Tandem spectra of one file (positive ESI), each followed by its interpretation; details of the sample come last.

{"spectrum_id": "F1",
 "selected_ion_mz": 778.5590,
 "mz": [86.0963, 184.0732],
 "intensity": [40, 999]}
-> Tentatively the lipid PC 33:1;O2 (C41H80NO10P, [M+H]+). Confidence 0.57. The spectrum may be mixed. It comes off at 7.0 min. Collision energy 30.
Peak assignments: m/z 184.0732 C5H15NO4P+

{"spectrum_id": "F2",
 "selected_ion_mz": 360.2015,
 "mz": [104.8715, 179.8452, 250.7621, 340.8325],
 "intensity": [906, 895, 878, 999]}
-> Ion formula probably C17H30NO7+. This ion alone may not settle the call. Some main peaks are unassigned, so the spectrum may be mixed. The spectrum may be mixed. It comes off at 7.0 min. Collision energy 30.

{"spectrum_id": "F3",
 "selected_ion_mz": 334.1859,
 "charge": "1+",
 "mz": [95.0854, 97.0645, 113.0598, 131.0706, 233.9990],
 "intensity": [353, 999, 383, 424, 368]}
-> Ion formula probably C15H28NO7+. Confidence 0.56. It comes off at 7.0 min. Collision energy 30.
Peak assignments: m/z 95.0854 C7H11+; m/z 97.0645 C6H9O+; m/z 113.0598 C6H9O2+; m/z 131.0706 C6H11O3+

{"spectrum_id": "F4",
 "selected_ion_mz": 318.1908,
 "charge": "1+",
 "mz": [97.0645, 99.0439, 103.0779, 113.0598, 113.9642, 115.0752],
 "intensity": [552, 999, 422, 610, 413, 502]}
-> C15H28NO6+; most likely C15H24O6 as [M+NH4]+. No structure assigned. Confidence 0.73. It comes off at 7.0 min. Collision energy 30.
Peak assignments: m/z 97.0645 C6H9O+; m/z 99.0439 C5H7O2+; m/z 113.0598 C6H9O2+; m/z 115.0752 C6H11O2+

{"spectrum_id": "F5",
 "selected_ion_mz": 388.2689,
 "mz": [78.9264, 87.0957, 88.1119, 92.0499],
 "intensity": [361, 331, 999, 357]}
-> Ion formula probably C20H38NO6+. A better scan would help confirm this. Confidence 0.71. It comes off at 7.1 min. Collision energy 30.
Peak assignments: m/z 88.1119 C5H14N+; m/z 92.0499 C6H6N+

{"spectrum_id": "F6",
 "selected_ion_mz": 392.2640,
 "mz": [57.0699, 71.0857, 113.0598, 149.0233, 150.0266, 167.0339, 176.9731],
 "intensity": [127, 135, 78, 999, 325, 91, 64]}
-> Ion formula probably C19H38NO7+. This ion alone may not settle the call. Confidence 0.67. The spectrum may be mixed. It comes off at 7.1 min. Collision energy 30.
Peak assignments: m/z 57.0699 C4H9+; m/z 71.0857 C5H11+; m/z 113.0598 C6H9O2+; m/z 149.0233 C8H5O3+; m/z 167.0339 C8H7O4+

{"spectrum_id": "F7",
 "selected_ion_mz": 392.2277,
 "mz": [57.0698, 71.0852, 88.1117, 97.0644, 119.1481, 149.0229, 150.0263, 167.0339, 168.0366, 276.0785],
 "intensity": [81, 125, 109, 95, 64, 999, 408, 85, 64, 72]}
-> Ion formula probably C18H34NO8+. The call may need more than this one scan. Confidence 0.73. The spectrum may be mixed. It comes off at 7.1 min. Collision energy 30.
Peak assignments: m/z 57.0698 C4H9+; m/z 71.0852 C5H11+; m/z 97.0644 C6H9O+; m/z 149.0229 C8H5O3+; m/z 167.0339 C8H7O4+

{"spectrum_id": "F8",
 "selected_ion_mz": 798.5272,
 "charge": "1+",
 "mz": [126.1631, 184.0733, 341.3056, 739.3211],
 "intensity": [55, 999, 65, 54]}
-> Ion formula probably C43H77NO10P+. Class: Glycerophospholipids. Confidence 0.72. It comes off at 7.1 min. Collision energy 30.
Peak assignments: m/z 184.0733 C5H15NO4P+

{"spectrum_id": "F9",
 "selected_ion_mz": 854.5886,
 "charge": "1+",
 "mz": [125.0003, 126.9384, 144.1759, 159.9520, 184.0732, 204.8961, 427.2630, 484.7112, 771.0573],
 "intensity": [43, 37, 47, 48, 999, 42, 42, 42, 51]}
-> Tentatively the lipid PS 41:4 (C47H84NO10P, [M+H]+). A better scan would help confirm this. Confidence 0.67. It comes off at 7.1 min. Collision energy 30.
Peak assignments: m/z 125.0003 C2H6O4P+; m/z 184.0732 C5H15NO4P+; m/z 427.2630 C30H35O2+

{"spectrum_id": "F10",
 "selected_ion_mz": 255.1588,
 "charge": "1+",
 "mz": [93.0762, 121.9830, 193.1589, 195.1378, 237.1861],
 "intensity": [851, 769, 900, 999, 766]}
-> Ion formula probably C14H23O4+. A better scan would help confirm this. Some main peaks are unassigned, so the spectrum may be mixed. The spectrum may be mixed. It comes off at 7.1 min. Collision energy 30.

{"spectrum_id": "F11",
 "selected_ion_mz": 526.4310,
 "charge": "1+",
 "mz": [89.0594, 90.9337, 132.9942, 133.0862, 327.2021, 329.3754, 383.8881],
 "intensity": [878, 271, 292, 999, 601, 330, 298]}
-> C27H60NO8+; most likely C27H56O8 as [M+NH4]+. No structure assigned. Class: Organooxygen compounds. Confidence 0.89. It comes off at 7.1 min. Collision energy 30.
Candidates for C27H56O8 [M+NH4]+, with the chance of each: CCCCCCCCCCCCCOCCOCCOCCOCCOCCOCCOCCO 18%; CC(C)CCCCCCCCCCOCCOCCOCCOCCOCCOCCOCCO 4%; CCCCCCCCCCCC(C)OCCOCCOCCOCCOCCOCCOCCO (in silico) 3%; none of these 75%

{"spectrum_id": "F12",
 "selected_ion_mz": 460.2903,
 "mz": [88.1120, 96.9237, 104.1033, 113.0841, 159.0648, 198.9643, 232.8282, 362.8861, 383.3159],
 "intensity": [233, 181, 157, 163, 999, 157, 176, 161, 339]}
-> By mass alone: 159.0648 C7H11O4+, 88.1120 C5H14N+. The spectrum may be mixed. It comes off at 7.1 min. Collision energy 30.

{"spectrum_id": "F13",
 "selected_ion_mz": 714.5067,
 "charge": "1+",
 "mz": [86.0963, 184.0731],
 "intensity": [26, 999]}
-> Ion formula probably C39H73NO8P+. Class: Glycerophospholipids. Confidence 0.88. It comes off at 7.1 min. Collision energy 30.
Peak assignments: m/z 184.0731 C5H15NO4P+

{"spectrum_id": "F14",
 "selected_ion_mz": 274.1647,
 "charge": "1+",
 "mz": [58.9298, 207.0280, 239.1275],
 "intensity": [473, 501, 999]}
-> Ion formula probably C13H24NO5+. A better scan would help confirm this. Confidence 0.83. It comes off at 7.1 min. Collision energy 30.
Candidates for C13H20O5 [M+NH4]+, with the chance of each: Hexylaconitic acid A, CCCCCCC(C(=O)O)=C(CC(=O)O)C(C)=O 4%; CC12CCCC(OC=O)C1(O)CC(C(=O)O)CC2 3%; none of these 93%
Peak assignments: m/z 239.1275 C13H19O4+

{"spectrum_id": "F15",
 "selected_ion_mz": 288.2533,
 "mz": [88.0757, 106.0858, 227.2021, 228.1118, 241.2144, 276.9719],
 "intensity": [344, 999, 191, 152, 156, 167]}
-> [M+H]+ of C16H33NO3; a weak lead is Lauryl diethanolamide, CCCCCCCCCCCC(=O)N(CCO)CCO or something close to it. A better scan would help confirm this. Confidence 0.62. It comes off at 7.1 min. Collision energy 30.
Candidates for C16H33NO3 [M+H]+, with the chance of each: Lauryl diethanolamide, CCCCCCCCCCCC(=O)N(CCO)CCO 43%; none of these 57%
Peak assignments: m/z 88.0757 C4H10NO+; m/z 106.0858 C4H12NO2+

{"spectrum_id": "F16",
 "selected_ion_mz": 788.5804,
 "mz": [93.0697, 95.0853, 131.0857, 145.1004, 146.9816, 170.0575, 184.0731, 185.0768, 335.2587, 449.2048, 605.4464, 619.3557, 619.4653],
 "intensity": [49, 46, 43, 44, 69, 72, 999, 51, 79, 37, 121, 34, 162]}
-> Tentatively the lipid PS O-37:2 (C43H82NO9P, [M+H]+). Confidence 0.67. The spectrum may be mixed. It comes off at 7.1 min. Collision energy 30.
Peak assignments: m/z 93.0697 C7H9+; m/z 95.0853 C7H11+; m/z 131.0857 C10H11+; m/z 145.1004 C11H13+; m/z 170.0575 C4H13NO4P+; m/z 184.0731 C5H15NO4P+

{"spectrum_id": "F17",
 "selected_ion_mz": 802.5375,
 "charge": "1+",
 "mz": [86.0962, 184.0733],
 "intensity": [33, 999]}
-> C46H77NO8P+; most likely C46H76NO8P as [M+H]+. No structure assigned. Class: Glycerophospholipids. Confidence 0.85. It comes off at 7.1 min. Collision energy 30.
Peak assignments: m/z 184.0733 C5H15NO4P+

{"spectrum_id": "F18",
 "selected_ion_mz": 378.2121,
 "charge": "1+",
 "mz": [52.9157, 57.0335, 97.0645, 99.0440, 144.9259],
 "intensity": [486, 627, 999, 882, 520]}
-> C17H32NO8+; most likely C17H28O8 as [M+NH4]+. No structure assigned. A better scan would help confirm this. Confidence 0.86. It comes off at 7.1 min. Collision energy 30.
Candidates for C17H28O8 [M+NH4]+, with the chance of each: C(OCC(COCC1CO1)(COCC1CO1)COCC1CO1)C1CO1 34%; CCC(=O)OCC(COC(=O)CC)(COC(=O)CC)COC(=O)CC 5%; none of these 61%
Peak assignments: m/z 57.0335 C3H5O+; m/z 97.0645 C6H9O+; m/z 99.0440 C5H7O2+

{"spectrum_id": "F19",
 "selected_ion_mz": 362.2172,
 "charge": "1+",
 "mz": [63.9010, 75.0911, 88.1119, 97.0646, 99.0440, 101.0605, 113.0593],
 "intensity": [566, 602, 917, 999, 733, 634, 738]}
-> Ion formula probably C17H32NO7+. A better scan would help confirm this. Confidence 0.89. It comes off at 7.1 min. Collision energy 30.
Peak assignments: m/z 97.0646 C6H9O+; m/z 99.0440 C5H7O2+; m/z 101.0605 C5H9O2+; m/z 113.0593 C6H9O2+

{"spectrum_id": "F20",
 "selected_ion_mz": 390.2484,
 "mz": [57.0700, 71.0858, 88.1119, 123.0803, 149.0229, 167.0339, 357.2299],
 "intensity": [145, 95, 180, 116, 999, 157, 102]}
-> By mass alone: 123.0803 C8H11O+, 88.1119 C5H14N+, 71.0858 C5H11+, 57.0700 C4H9+. It comes off at 7.1 min. Collision energy 30.

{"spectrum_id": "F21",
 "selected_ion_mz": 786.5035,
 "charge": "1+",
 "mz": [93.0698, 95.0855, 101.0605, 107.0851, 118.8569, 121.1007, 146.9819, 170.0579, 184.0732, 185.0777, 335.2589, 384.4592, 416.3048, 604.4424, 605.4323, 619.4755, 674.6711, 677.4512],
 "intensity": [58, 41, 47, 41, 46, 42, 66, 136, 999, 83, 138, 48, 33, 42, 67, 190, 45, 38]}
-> Ion formula probably C43H74NNaO8P+. Class: Glycerophospholipids. A better scan would help confirm this. Confidence 0.69. It comes off at 7.1 min. Collision energy 30.
Peak assignments: m/z 93.0698 C7H9+; m/z 95.0855 C7H11+; m/z 101.0605 C5H9O2+; m/z 107.0851 C8H11+; m/z 121.1007 C9H13+; m/z 146.9819 C2H5NaO4P+

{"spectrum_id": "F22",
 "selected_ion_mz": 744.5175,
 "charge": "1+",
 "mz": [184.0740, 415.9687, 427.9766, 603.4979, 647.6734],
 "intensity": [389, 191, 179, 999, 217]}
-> Ion formula probably C40H75NO9P+. Class: Glycerophospholipids. Confidence 0.72. It comes off at 7.1 min. Collision energy 30.
Peak assignments: m/z 184.0740 C5H15NO4P+; m/z 603.4979 C38H67O5+

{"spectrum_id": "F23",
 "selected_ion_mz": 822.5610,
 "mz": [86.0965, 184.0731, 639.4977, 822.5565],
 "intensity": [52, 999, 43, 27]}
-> Ion formula probably C44H82NNaO9P+. Class: Glycerophospholipids. This ion alone may not settle the call. Confidence 0.88. It comes off at 7.1 min. Collision energy 30.
Peak assignments: m/z 86.0965 C5H12N+; m/z 639.4977 C41H67O5+; m/z 822.5565 precursor

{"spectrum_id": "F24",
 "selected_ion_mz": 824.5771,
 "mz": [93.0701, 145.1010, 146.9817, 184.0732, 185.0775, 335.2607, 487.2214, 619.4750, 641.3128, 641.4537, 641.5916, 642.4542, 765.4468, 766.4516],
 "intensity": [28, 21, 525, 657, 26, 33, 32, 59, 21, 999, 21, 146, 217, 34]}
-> Likely the lipid PC 38:5;O (C46H82NO9P, [M+H]+). A better scan would help confirm this. Confidence 0.76. The spectrum may be mixed. It comes off at 7.1 min. Collision energy 30.
Peak assignments: m/z 184.0732 C5H15NO4P+; m/z 641.4537 C36H66O7P+

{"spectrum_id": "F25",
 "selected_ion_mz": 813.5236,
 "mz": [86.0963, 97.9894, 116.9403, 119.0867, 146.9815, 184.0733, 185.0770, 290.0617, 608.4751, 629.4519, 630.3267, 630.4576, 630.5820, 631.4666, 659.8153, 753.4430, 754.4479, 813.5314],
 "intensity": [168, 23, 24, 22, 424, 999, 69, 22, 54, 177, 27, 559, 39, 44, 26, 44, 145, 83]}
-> Composition C45H76NNaO8P+; not identified further. Class: Glycerophospholipids. The selected precursor is its M+1 isotope peak. Confidence 0.96. It comes off at 7.1 min. Collision energy 30.

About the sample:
Mass spectrometer: Thermo Orbitrap ID-X Tribrid
Study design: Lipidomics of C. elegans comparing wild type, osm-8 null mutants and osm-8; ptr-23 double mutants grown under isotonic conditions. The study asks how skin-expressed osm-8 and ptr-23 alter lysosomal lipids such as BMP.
Run type: pooled QC
Method: positive mode lipidomics, C18
Run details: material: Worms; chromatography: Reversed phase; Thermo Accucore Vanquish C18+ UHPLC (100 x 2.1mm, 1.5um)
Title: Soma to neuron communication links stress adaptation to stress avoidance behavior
